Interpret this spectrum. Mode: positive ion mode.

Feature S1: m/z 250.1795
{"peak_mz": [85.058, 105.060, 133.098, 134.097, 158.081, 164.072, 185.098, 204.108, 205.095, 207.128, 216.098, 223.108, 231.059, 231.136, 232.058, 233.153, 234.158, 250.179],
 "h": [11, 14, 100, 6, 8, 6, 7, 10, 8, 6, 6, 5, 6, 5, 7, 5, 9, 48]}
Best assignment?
Best ion formula, uncertain: C15H24NO2+. Much of the strong signal is not assigned to this ion. Retention time: 2.9 min.

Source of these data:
Organism: Homo sapiens
Instrument: maXis
Clinical group: healthy
Material: feces
Title: DrugMetabolism
